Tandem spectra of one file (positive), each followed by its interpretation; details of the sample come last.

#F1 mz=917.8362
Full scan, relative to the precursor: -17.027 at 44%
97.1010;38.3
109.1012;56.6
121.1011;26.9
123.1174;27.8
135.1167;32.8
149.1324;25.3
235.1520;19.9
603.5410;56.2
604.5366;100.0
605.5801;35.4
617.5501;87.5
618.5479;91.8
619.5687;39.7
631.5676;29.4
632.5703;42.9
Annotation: Composition C58H110NO6+; not identified further. The selected precursor is its M+1 isotope peak. RT 21.9 min. CE 30.

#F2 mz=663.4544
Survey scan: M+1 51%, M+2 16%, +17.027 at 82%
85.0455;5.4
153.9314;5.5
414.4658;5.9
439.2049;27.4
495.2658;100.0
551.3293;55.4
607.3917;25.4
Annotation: [M+H]+ of C42H63O4P, probably Tris(2,4-di-tert-butylphenyl)phosphate, CC(C)(C)c1ccc(OP(=O)(Oc2ccc(C(C)(C)C)cc2C(C)(C)C)Oc2ccc(C(C)(C)C)cc2C(C)(C)C)c(C(C)(C)C)c1. Likely class: Organic phosphoric acids and derivatives. RT 21.8 min. CE 30.
Assigned peaks: 495.2658 C30H40O4P+; 607.3917 C38H56O4P+ (loss of C4H8)
Chance of each structure for C42H63O4P [M+H]+: 0.80 Tris(2,4-di-tert-butylphenyl)phosphate, CC(C)(C)c1ccc(OP(=O)(Oc2ccc(C(C)(C)C)cc2C(C)(C)C)Oc2ccc(C(C)(C)C)cc2C(C)(C)C)c(C(C)(C)C)c1; 0.04 tris(3,5-ditert-butylphenyl) phosphate, CC(C)(C)c1cc(OP(=O)(Oc2cc(C(C)(C)C)cc(C(C)(C)C)c2)Oc2cc(C(C)(C)C)cc(C(C)(C)C)c2)cc(C(C)(C)C)c1; 0.16 something else

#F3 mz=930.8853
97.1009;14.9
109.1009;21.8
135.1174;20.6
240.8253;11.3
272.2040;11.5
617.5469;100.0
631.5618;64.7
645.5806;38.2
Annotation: Tentative composition C60H116NO5+. The spectrum may be mixed. RT 21.9 min. CE 30.

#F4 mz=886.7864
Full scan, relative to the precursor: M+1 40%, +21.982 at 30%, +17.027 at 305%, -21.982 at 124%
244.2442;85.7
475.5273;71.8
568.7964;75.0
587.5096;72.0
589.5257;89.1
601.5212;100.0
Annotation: Tentative composition C56H104NO6+. RT 21.9 min. CE 30.

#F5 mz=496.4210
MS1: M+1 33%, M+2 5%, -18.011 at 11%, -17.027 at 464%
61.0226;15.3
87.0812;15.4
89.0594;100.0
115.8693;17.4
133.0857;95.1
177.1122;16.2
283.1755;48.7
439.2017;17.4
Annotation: Likely formula C26H54O7 ([M+NH4]+, ion C26H58NO7+). RT 21.9 min. CE 30.
Assigned peaks: 87.0812 C5H11O+; 283.1755 C12H27O7+
Chance of each structure for C26H54O7 [M+NH4]+: 0.30 3,6,9,12,15,18-Hexaoxadotriacontan-1-ol, CCCCCCCCCCCCCCOCCOCCOCCOCCOCCOCCO; 0.07 CCCCCCCCCCCCC(C)OCCOCCOCCOCCOCCOCCO (in silico); 0.63 something else

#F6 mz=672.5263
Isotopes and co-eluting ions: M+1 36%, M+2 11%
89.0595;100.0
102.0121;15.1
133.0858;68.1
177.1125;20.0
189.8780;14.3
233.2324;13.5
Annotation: Tentatively CCCCCCCCCCCCCCOCCOCCOCCOCCOCCOCCOCCOCCOCCOCCO or a related isomer (C34H70O11, [M+NH4]+). Likely class: Organooxygen compounds. RT 21.9 min. CE 30.
Assigned peaks: 89.0595 C4H9O2+; 133.0858 C6H13O3+; 177.1125 C8H17O4+
Chance of each structure for C34H70O11 [M+NH4]+: 0.67 CCCCCCCCCCCCCCOCCOCCOCCOCCOCCOCCOCCOCCOCCOCCO; 0.33 something else

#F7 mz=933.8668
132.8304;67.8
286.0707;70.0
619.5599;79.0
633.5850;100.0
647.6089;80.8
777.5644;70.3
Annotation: Composition C59H114NO6+; not identified further. The selected precursor is its M+1 isotope peak. The spectrum may be mixed. RT 21.9 min. CE 30.

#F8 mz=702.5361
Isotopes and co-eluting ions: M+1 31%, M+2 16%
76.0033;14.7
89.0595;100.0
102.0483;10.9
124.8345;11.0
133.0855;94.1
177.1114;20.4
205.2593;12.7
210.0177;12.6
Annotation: Likely formula C35H72O12 ([M+NH4]+, ion C35H76NO12+). Likely class: Organooxygen compounds. RT 21.9 min. CE 30.
Assigned peaks: 89.0595 C4H9O2+; 133.0855 C6H13O3+; 177.1114 C8H17O4+
Chance of each structure for C35H72O12 [M+NH4]+: 0.46 CCCCCCCCCCCCCOCCOCCOCCOCCOCCOCCOCCOCCOCCOCCOCCO; 0.04 CC(C)CCCCCCCCCCOCCOCCOCCOCCOCCOCCOCCOCCOCCOCCOCCO; 0.50 something else

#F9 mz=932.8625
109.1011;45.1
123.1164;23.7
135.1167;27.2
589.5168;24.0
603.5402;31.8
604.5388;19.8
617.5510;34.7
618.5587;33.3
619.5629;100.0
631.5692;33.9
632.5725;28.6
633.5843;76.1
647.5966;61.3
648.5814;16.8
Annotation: Composition C59H114NO6+; not identified further. The spectrum may be mixed. RT 21.9 min. CE 30.

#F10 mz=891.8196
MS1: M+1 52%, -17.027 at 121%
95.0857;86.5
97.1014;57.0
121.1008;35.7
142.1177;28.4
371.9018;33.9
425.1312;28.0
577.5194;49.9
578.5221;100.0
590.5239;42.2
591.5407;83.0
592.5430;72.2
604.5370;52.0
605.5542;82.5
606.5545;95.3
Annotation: Composition C56H108NO6+; not identified further. The selected precursor is its M+1 isotope peak. RT 21.9 min. CE 30.

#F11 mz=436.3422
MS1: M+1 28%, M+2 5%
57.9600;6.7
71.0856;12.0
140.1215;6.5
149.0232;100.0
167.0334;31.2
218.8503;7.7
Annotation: Likely formula C26H42O4 ([M+NH4]+, ion C26H46NO4+). Likely class: Benzene and substituted derivatives. RT 21.8 min. CE 30.
Assigned peaks: 71.0856 C5H11+; 149.0232 C8H5O3+; 167.0334 C8H7O4+
Chance of each structure for C26H42O4 [M+NH4]+: 0.11 Dinonyl phthalate, CCCCCCCCCOC(=O)c1ccccc1C(=O)OCCCCCCCCC; 0.05 Octyl decyl phthalate, CCCCCCCCCCOC(=O)c1ccccc1C(=O)OCCCCCCCC; 0.04 1-O-heptyl 2-O-undecyl benzene-1,2-dicarboxylate, CCCCCCCCCCCOC(=O)c1ccccc1C(=O)OCCCCCCC; 0.03 bis(2-ethylheptyl) benzene-1,2-dicarboxylate, CCCCCC(CC)COC(=O)c1ccccc1C(=O)OCC(CC)CCCCC; 0.77 something else

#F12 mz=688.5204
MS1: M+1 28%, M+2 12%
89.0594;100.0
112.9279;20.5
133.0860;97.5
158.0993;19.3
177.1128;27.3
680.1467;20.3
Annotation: Likely formula C34H70O12 ([M+NH4]+, ion C34H74NO12+). Likely class: Organooxygen compounds. RT 21.9 min. CE 30.
Assigned peaks: 89.0594 C4H9O2+; 133.0860 C6H13O3+; 177.1128 C8H17O4+
Chance of each structure for C34H70O12 [M+NH4]+: 0.36 CCCCCCCCCCCCOCCOCCOCCOCCOCCOCCOCCOCCOCCOCCOCCO; 0.04 CCCCCCCCCCC(C)OCCOCCOCCOCCOCCOCCOCCOCCOCCOCCOCCO (in silico); 0.60 something else

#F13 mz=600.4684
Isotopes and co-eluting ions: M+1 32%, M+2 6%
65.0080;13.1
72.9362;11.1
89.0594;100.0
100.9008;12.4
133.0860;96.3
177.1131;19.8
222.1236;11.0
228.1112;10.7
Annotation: Likely Polidocanol, CCCCCCCCCCCCOCCOCCOCCOCCOCCOCCOCCOCCOCCO or a close isomer (C30H62O10, [M+NH4]+). Likely class: Organooxygen compounds. RT 21.9 min. CE 30.
Assigned peaks: 89.0594 C4H9O2+; 133.0860 C6H13O3+
Chance of each structure for C30H62O10 [M+NH4]+: 0.85 Polidocanol, CCCCCCCCCCCCOCCOCCOCCOCCOCCOCCOCCOCCOCCO; 0.15 something else

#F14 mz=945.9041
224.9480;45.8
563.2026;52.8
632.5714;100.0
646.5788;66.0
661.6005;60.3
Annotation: Tentative composition C61H118NO5+. The selected precursor is its M+1 isotope peak. RT 21.9 min. CE 30.

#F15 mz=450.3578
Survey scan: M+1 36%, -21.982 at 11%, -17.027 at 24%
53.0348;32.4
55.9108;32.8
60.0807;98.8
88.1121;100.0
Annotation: Tentative composition C27H48NO4+. This scan alone may not settle the call. RT 21.8 min. CE 30.
Assigned peaks: 60.0807 C3H10N+; 88.1121 C5H14N+

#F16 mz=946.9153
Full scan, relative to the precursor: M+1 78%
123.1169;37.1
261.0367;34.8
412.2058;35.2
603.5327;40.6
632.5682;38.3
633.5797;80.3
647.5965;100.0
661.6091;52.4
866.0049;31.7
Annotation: Tentative composition C61H120NO5+. This scan alone may not settle the call. RT 21.9 min. CE 30.

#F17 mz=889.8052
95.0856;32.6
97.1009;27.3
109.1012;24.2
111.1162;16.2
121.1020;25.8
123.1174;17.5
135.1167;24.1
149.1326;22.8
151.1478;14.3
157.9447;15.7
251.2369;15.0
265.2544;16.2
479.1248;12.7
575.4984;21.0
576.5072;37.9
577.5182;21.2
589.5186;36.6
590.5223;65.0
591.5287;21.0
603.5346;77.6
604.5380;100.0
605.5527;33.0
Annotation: Composition C56H106NO6+; not identified further. The selected precursor is its M+1 isotope peak. RT 21.9 min. CE 30.

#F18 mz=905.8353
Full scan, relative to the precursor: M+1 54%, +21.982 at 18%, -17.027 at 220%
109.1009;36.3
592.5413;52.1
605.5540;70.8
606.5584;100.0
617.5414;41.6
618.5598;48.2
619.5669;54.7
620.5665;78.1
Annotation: Tentative composition C57H110NO6+. The selected precursor is its M+1 isotope peak. RT 21.9 min. CE 30.

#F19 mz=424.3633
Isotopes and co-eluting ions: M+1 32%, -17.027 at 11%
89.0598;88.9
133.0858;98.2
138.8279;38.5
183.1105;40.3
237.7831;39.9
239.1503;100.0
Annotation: Tentative composition C22H50NO6+. This scan alone may not settle the call. RT 21.9 min. CE 30.

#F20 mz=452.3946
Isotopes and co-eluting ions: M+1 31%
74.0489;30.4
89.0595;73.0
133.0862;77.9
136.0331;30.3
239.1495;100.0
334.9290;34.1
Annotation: Likely CCCCCCCCCCCCCCOCCOCCOCCOCCOCCO or a close isomer (C24H50O6, [M+NH4]+). Likely class: Organooxygen compounds. RT 21.8 min. CE 30.
Assigned peaks: 239.1495 C10H23O6+
Chance of each structure for C24H50O6 [M+NH4]+: 0.71 CCCCCCCCCCCCCCOCCOCCOCCOCCOCCO; 0.29 something else

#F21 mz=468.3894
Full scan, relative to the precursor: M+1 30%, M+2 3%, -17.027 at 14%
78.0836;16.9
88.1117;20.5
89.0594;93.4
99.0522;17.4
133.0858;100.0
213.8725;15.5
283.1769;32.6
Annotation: Tentative composition C24H54NO7+. Likely class: Organooxygen compounds. RT 21.9 min. CE 30.

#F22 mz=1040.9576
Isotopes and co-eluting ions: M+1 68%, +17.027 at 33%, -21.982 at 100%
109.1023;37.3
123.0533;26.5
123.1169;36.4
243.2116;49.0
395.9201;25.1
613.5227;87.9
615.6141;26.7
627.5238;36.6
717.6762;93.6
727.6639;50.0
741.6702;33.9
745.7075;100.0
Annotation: Tentative composition C67H126NO6+. RT 21.9 min. CE 30.

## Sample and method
Sample origin: Caenorhabditis elegans
MS platform: Thermo Orbitrap ID-X Tribrid
Run details: method: positive mode lipidomics, C18; material: whole worms (day 1 adults); time: day 1 adult; genotype: wild type; medium: NGM plates with OP50, 51 mM NaCl; sample source: C.Elegans tissue
Dataset: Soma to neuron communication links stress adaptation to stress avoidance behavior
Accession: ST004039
